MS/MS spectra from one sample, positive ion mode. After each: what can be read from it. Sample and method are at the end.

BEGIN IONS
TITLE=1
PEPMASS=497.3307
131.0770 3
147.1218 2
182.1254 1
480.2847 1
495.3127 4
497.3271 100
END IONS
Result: Ion formula probably C29H46NaO5+. This scan alone may not settle the call. RT = 419 s

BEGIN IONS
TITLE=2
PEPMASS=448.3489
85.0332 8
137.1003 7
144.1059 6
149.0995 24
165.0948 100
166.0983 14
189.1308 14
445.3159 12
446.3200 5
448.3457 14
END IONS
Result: Ion formula probably C27H46NO4+. This scan alone may not settle the call. Much of the strong signal is not assigned to this ion. RT = 403 s

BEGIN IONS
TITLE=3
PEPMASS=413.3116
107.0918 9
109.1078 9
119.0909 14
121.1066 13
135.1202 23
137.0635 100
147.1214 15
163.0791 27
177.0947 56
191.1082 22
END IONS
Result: Candidate ion formulas, none certain: C24H45O3S+ (64% of fragment height). RT = 420 s

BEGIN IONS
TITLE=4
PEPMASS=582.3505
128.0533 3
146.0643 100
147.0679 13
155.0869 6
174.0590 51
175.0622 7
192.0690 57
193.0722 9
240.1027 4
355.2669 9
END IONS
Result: Ion formula probably C34H48NO7+. This scan alone may not settle the call. Much of the strong signal is not assigned to this ion. RT = 355 s

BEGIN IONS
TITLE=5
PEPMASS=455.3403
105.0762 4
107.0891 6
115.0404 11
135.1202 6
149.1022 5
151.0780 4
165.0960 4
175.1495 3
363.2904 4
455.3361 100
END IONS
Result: Ion formula probably C24H48NaO6+. This scan alone may not settle the call. RT = 443 s

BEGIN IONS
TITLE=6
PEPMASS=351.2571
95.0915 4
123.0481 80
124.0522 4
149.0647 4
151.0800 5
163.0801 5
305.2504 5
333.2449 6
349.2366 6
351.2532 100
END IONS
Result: Candidate ion formulas, none certain: C18H39O4S+ (65% of fragment height). RT = 399 s

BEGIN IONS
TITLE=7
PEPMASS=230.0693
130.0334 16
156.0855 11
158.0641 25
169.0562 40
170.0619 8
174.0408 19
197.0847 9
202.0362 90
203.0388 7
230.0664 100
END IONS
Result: Candidate ion formulas, none certain: C10H16NOS2+ (76% of fragment height). RT = 339 s

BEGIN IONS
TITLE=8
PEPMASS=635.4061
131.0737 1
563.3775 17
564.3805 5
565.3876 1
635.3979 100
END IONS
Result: Likely formula C30H60O12 ([M+Na]+, ion C30H60NaO12+). Another ion of the same compound would help confirm this. RT = 350 s

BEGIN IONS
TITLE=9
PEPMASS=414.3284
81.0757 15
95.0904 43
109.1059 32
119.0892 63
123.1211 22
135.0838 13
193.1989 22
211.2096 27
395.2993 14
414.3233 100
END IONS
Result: Unassigned. RT = 365 s

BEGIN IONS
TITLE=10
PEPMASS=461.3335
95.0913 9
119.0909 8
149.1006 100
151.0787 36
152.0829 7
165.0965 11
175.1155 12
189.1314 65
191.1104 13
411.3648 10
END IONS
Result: Candidate ion formulas, none certain: C25H49O5S+ (68% of fragment height). RT = 401 s

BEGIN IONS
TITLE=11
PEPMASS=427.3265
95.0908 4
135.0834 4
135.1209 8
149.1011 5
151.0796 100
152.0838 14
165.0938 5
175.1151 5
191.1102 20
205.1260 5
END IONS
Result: Ion formula probably C28H43O3+. Much of the strong signal is not assigned to this ion. RT = 436 s

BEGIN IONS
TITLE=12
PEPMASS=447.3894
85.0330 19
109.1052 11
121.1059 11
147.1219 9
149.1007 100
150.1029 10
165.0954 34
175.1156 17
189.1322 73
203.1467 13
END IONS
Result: Ion formula probably C29H51O3+. Another ion of the same compound would help confirm this. Much of the strong signal is not assigned to this ion. RT = 401 s

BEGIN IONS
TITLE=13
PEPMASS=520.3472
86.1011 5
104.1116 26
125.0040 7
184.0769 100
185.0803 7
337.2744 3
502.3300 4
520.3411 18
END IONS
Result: Likely formula C26H50NO7P ([M+H]+, ion C26H51NO7P+). RT = 389 s.
Peak formulas, by exact mass: 184.0769 C12H10NO+; 502.3300 C26H49NO6P+ (loss of H2O); 520.3411 precursor

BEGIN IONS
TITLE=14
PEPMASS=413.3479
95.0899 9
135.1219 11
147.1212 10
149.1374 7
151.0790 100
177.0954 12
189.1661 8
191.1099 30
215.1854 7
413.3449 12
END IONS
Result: Ion formula probably C22H45N4O3+. The call may need more than this one scan. Much of the strong signal is not assigned to this ion. RT = 440 s

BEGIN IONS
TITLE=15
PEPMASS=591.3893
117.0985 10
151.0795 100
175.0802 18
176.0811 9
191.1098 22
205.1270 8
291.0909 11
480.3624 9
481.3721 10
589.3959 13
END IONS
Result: Ion formula C34H55O8+; adduct and structure open. This scan alone may not settle the call. RT = 442 s

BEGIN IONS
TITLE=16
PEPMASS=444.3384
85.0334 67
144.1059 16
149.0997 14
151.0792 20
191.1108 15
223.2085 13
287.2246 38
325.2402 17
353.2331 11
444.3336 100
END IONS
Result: Ion formula probably C24H46NO6+. RT = 360 s

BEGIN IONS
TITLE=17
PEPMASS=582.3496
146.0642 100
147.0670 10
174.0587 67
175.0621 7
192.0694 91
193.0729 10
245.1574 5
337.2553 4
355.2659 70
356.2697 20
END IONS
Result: Ion formula probably C34H48NO7+. This scan alone may not settle the call. Much of the strong signal is not assigned to this ion. RT = 377 s

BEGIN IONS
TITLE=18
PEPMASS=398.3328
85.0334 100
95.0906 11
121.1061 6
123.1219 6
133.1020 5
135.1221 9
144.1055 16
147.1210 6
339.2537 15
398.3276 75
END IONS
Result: Ion formula probably C23H44NO4+. Much of the strong signal is not assigned to this ion. RT = 390 s

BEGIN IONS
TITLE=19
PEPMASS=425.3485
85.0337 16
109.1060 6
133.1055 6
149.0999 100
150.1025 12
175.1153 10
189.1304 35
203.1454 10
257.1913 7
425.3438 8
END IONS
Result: Ion formula probably C25H46NO4+. What was isolated is the M+1 isotope of that ion. RT = 404 s

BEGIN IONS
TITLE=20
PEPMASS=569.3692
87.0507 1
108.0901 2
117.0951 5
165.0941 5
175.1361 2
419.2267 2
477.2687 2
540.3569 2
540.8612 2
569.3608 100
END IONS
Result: Unknown. RT = 443 s

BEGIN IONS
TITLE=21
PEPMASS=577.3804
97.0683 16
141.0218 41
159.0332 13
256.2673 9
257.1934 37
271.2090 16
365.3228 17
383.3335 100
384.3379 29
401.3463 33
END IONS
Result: Ion formula probably C33H53O8+. This scan alone may not settle the call. RT = 396 s.
Peak formulas, by exact mass: 257.1934 C18H25O+; 271.2090 C19H27O+; 365.3228 C27H41+; 383.3335 C27H43O+ (loss of C6H10O7); 401.3463 C27H45O2+ (loss of C6H8O6)

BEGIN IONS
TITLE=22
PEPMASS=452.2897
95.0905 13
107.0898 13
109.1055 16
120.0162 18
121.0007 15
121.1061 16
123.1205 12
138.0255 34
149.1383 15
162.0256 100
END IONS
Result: Ion formula probably C25H42NO4S+. This scan alone may not settle the call. Much of the strong signal is not assigned to this ion. RT = 424 s

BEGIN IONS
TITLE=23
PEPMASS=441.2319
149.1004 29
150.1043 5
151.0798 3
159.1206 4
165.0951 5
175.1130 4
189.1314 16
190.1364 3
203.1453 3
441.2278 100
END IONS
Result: Candidate ion formulas, none certain: C23H37O6S+ (73% of fragment height). RT = 421 s

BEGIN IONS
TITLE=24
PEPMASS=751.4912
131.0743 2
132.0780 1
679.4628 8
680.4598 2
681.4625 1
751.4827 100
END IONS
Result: Ion formula probably C36H72NaO14+. Another ion of the same compound would help confirm this. RT = 382 s

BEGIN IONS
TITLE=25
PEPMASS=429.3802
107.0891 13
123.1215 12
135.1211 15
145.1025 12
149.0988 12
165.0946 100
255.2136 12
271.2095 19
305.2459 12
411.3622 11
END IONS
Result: Small ions: 145.1025 C11H13+. RT = 377 s

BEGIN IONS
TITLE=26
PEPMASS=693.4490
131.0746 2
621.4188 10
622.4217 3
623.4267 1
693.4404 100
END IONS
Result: Likely formula C33H66O13 ([M+Na]+, ion C33H66NaO13+). Another ion of the same compound would help confirm this. RT = 366 s

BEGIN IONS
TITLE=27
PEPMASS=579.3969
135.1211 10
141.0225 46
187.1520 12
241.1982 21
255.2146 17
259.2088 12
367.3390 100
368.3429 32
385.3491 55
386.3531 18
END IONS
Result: Ion formula probably C33H55O8+. This scan alone may not settle the call. RT = 415 s.
Peak formulas, by exact mass: 241.1982 C18H25+; 255.2146 C19H27+; 259.2088 C18H27O+; 367.3390 C27H43+; 385.3491 C27H45O+ (loss of C6H10O7)

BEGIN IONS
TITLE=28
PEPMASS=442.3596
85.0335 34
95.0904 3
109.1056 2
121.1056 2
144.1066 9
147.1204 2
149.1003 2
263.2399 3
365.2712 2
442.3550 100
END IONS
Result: Ion formula probably C25H48NO5+. RT = 342 s

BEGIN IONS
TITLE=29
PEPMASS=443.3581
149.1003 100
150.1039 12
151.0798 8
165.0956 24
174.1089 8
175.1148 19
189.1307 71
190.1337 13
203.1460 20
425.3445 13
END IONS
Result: Ion formula probably C29H47O3+. This scan alone may not settle the call. Much of the strong signal is not assigned to this ion. RT = 406 s

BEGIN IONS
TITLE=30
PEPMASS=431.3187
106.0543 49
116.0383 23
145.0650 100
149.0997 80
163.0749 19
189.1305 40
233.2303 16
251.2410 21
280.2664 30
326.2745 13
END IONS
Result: Ion formula probably C27H43O4+. Another ion of the same compound would help confirm this. Much of the strong signal is not assigned to this ion. RT = 402 s

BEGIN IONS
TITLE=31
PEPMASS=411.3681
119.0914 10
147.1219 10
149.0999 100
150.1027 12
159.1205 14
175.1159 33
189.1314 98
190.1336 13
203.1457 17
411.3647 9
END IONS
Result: Candidate ion formulas, none certain: C26H51OS+ (63% of fragment height). RT = 401 s

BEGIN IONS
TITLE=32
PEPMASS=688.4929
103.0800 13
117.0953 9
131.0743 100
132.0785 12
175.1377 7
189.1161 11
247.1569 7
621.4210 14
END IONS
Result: Ion formula probably C33H70NO13+. This scan alone may not settle the call. RT = 367 s.
Peak formulas, by exact mass: 247.1569 C12H23O5+; 621.4210 C32H61O11+ (loss of CH9NO2)

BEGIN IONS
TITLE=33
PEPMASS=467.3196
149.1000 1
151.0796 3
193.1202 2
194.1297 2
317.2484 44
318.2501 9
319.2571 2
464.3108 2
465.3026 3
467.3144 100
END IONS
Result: Ion formula probably C28H44NaO4+. This scan alone may not settle the call. RT = 437 s

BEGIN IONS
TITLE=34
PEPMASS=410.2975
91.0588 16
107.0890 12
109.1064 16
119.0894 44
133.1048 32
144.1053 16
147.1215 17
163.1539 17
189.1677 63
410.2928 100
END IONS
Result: Unassigned. RT = 344 s

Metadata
Organism or sample type: Mus musculus
Mass spectrometer: impact
Preparation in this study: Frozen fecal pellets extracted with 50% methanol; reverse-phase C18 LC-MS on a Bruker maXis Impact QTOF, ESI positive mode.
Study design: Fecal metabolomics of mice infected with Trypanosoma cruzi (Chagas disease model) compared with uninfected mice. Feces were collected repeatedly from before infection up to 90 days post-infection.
Infection phase: pre
Material: feces
Health: Chagas disease (infected)
Extract: 50% methanol
Time: day 0 post-infection
Method: LC-MS C18 positive ESI, maXis Impact
Latitude and longitude as deposited: 32.84 N, 117.26 W
Treatment: Trypanosoma cruzi infection (CL+Luc)
Keywords: Chagas, fecal, Trypanosoma cruzi
MassIVE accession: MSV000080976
